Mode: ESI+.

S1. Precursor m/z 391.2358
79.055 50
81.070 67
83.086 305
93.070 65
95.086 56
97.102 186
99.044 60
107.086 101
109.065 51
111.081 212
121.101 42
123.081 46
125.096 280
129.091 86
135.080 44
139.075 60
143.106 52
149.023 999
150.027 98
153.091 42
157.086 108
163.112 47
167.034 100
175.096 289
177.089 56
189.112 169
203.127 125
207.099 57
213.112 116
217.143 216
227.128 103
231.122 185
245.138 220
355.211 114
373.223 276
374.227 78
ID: Low-mass fragments fit 157.086 C8H13O3+, 129.091 C7H13O2+, 125.096 C8H13O+, 111.081 C7H11O+, 107.086 C8H11+, 97.102 C7H13+, 83.086 C6H11+, 81.070 C6H9+. Eluted at 3.6 min.

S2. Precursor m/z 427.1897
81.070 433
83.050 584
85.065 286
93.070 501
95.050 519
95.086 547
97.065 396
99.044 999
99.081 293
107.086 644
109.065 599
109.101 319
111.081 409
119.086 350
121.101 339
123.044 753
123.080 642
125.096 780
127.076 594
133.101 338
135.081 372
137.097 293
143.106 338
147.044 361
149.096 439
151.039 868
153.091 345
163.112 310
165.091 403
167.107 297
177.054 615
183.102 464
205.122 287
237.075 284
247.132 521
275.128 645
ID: Ranked ion formulas (unconfirmed): C28H27O4+ (score 0.69, explains 100%). Under C28H27O4+: fragments: 151.039 C8H7O3+, 99.044 C5H7O2+. Eluted at 3.6 min.

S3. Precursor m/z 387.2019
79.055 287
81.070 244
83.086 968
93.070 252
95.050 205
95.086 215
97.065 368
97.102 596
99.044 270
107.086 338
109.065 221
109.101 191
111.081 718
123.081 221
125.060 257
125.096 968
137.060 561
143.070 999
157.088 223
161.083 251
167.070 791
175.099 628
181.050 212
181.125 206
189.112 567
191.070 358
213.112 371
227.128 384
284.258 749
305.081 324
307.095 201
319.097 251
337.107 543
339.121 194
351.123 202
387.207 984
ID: Ranked ion formulas (unconfirmed): C19H31O8+ (score 0.61, explains 80%). Under C19H31O8+: fragments: 143.070 C7H11O3+, 83.086 C6H11+. Eluted at 3.6 min.

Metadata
Listed for the study as a whole: Homo sapiens, environmental samples
Acquired on: Orbitrap (Q-Exactive)
Preparation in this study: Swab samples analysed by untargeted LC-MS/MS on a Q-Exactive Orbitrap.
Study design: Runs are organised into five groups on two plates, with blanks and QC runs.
Run details: material: swab
Repository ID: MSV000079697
